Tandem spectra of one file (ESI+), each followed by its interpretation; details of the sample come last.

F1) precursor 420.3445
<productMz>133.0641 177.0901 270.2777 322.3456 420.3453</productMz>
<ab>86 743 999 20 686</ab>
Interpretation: Ion formula probably C26H46NO3+. Confidence 0.79. Retention time: 27.3 min.
Assigned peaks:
- 133.0641: C9H9O+
- 177.0901: C11H13O2+
- 270.2777: C17H36NO+ (C9H10O2 lost)
- 420.3453: C26H46NO3+ precursor

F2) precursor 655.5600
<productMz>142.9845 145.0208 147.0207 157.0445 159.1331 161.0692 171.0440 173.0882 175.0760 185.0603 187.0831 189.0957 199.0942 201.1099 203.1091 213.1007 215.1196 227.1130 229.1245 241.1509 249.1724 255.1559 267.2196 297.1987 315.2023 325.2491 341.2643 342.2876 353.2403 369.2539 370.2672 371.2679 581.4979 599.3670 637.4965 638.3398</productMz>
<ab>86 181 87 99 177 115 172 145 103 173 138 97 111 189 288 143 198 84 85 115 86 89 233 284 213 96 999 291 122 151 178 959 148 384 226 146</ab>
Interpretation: The ion is C43H75O4+. A better scan would help confirm this. Some main peaks are unassigned, so the spectrum may be mixed. Retention time: 27.9 min.

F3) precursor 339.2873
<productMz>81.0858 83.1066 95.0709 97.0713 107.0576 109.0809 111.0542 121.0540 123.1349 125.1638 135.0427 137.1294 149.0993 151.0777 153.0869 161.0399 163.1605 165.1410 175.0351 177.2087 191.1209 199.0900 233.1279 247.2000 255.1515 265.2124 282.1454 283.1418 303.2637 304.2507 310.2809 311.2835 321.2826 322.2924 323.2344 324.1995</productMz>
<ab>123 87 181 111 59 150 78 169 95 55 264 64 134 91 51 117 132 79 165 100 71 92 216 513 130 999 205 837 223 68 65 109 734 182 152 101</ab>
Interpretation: The ion is C21H39O3+. A better scan would help confirm this. Some main peaks are unassigned, so the spectrum may be mixed. Retention time: 28.0 min.

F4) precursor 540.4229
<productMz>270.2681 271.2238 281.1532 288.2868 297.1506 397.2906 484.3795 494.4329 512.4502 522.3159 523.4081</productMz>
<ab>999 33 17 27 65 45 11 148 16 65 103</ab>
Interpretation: Ion formula probably C31H58NO6+. A better scan would help confirm this. Some main peaks are unassigned, so the spectrum may be mixed. Retention time: 28.0 min.

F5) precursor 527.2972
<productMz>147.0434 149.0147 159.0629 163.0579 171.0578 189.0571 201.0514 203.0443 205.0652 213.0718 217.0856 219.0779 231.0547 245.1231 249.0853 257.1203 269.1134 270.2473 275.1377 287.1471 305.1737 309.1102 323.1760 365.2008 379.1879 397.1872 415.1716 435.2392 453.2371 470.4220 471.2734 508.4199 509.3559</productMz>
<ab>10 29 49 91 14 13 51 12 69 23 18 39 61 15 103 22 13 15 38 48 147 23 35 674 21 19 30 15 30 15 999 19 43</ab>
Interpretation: C31H43O7+; most likely C31H42O7 as [M+H]+. No structure assigned. A better scan would help confirm this. Confidence 0.80. Retention time: 27.6 min.
Assigned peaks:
- 287.1471: C14H23O6+
- 305.1737: C18H25O4+
- 471.2734: C28H39O6+ (C3H4O lost)
Structure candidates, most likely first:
- CC(C)(C)c1cc(CCC(=O)OCC2(COC(=O)CCc3ccc(O)c(C(C)(C)C)c3)COC2)ccc1O as [M+H]+ (in silico): 0.14
- CC(C)(C)c1cc(CCC(=O)OCC(CO)(CO)COC(=O)CCc2ccc(O)c(C(C)(C)C)c2)ccc1O as [M+H-H2O]+: 0.08
- none of these: 0.78

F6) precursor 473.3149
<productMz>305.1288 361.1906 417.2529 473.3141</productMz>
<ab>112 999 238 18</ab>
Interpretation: Ion formula probably C29H46O3P+. Class: Benzene and substituted derivatives. Confidence 0.72. Retention time: 27.7 min.
Assigned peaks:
- 305.1288: C17H22O3P+ (C12H24 lost)
- 361.1906: C21H30O3P+ (C8H16 lost)
- 417.2529: C25H38O3P+ (C4H8 lost)
- 473.3141: C29H46O3P+ precursor
Structure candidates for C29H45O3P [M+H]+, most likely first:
- CC(C)(C)c1ccc(OP(C)(=O)Oc2ccc(C(C)(C)C)cc2C(C)(C)C)c(C(C)(C)C)c1: 0.30
- bis(2,4-ditert-butylphenyl) methyl phosphite, COP(Oc1ccc(C(C)(C)C)cc1C(C)(C)C)Oc1ccc(C(C)(C)C)cc1C(C)(C)C: 0.11
- Cc1cc(C(C)(C)C)c(OP(O)Oc2ccc(C(C)(C)C)cc2C(C)(C)C)c(C(C)(C)C)c1: 0.04
- Cc1cc(C(C)(C)C)cc(C(C)(C)C)c1OP(O)Oc1ccc(C(C)(C)C)cc1C(C)(C)C: 0.03
- none of these: 0.52

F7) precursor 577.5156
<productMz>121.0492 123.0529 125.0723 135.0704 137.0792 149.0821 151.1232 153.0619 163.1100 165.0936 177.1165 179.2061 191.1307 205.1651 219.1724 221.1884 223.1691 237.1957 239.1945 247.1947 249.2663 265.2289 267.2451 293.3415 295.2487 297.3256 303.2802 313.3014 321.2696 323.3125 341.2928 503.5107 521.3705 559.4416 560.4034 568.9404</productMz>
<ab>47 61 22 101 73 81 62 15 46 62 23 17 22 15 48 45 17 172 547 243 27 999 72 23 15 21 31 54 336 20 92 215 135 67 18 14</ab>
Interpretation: The ion is C37H69O4+. A better scan would help confirm this. Retention time: 27.8 min.

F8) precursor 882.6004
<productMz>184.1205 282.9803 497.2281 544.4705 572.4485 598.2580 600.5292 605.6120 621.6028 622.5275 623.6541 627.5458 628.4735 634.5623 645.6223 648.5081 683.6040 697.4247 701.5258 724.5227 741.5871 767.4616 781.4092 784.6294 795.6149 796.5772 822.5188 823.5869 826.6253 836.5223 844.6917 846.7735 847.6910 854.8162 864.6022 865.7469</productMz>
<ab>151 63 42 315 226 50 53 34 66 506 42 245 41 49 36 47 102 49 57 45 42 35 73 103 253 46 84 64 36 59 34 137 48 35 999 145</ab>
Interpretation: Ion formula probably C45H89NO13P+. Another ion of the same compound would help confirm this. Retention time: 28.1 min.

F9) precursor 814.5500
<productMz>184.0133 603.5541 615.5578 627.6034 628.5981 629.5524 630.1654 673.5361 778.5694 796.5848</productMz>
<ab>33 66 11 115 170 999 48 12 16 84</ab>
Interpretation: Ion formula probably C42H82NNaO10P+. Another ion of the same compound would help confirm this. Retention time: 27.2 min.

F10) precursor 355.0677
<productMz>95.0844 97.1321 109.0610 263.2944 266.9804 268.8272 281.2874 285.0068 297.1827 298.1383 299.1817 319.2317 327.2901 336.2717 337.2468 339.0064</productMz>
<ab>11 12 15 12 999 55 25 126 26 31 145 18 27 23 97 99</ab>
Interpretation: Likely siloxane background ion. A better scan would help confirm this. Confidence 0.93. Retention time: 27.8 min.

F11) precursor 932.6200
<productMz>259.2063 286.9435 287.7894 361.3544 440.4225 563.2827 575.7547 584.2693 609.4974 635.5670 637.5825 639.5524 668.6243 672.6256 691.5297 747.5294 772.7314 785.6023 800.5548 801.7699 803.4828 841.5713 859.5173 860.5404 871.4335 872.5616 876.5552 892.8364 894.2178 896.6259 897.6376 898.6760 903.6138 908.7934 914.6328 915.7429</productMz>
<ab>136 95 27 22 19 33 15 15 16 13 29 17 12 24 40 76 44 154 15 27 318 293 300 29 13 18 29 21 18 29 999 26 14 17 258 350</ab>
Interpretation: Ion formula probably C49H91NO13P+. A better scan would help confirm this. Some main peaks are unassigned, so the spectrum may be mixed. Retention time: 27.9 min.

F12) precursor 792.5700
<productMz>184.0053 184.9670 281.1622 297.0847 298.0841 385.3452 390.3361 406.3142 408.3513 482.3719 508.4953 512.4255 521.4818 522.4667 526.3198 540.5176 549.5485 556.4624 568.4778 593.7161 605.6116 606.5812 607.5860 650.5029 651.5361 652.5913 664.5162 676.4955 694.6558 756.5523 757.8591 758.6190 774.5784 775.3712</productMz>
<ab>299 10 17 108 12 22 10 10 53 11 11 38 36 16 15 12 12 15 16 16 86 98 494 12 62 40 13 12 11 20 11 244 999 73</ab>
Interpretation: Ion formula probably C42H83NO10P+. Some main peaks are unassigned, so the spectrum may be mixed. Retention time: 28.2 min.

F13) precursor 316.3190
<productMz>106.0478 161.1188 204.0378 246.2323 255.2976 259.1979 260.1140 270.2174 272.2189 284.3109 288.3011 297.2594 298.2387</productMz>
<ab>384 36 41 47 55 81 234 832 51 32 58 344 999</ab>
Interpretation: Ion formula probably C19H42NO2+. A better scan would help confirm this. Retention time: 27.9 min.

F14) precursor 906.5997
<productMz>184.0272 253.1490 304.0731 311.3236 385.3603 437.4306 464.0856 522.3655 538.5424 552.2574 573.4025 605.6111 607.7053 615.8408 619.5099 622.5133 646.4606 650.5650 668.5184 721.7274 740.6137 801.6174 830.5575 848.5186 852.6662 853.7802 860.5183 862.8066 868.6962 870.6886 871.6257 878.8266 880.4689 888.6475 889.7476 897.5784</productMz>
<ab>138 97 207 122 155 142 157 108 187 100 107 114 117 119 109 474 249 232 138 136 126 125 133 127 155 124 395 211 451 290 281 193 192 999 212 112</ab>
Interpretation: Ion formula probably C47H89NO13P+. Another ion of the same compound would help confirm this. Some main peaks are unassigned, so the spectrum may be mixed. Retention time: 27.3 min.

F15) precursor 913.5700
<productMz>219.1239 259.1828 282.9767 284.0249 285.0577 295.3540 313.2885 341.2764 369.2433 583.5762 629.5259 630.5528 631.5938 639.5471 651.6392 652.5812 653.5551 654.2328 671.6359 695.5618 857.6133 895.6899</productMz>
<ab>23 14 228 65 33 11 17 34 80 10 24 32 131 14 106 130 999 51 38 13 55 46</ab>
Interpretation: Probably PI 38:2, C47H87O13P, as [M+Na]+. A better scan would help confirm this. Confidence 0.75. Retention time: 27.6 min.
Assigned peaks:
- 653.5551: C38H79NaO4P+

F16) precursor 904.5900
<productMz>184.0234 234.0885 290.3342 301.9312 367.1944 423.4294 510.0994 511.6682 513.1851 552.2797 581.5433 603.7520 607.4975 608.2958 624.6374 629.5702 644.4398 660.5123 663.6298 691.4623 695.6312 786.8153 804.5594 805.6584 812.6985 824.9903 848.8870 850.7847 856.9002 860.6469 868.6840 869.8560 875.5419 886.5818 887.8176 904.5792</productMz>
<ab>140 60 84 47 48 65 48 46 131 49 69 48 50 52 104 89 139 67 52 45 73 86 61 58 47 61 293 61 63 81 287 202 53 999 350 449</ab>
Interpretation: Ion formula probably C47H87NO13P+. A better scan would help confirm this. Retention time: 27.7 min.

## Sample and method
Organism: Homo sapiens
MS platform: LTQ Orbitrap Velos
Preparation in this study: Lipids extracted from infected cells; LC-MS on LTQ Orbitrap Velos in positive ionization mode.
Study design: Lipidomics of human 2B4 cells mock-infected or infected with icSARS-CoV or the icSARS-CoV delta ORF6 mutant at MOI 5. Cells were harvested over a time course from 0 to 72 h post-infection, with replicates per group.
Sample: strain: 2B4; material: cells; time: 0 h post-infection; dose: MOI 5; treatment: icSARS-CoV infection; method: lipidomics, positive ionization, LTQ Orbitrap Velos
Project: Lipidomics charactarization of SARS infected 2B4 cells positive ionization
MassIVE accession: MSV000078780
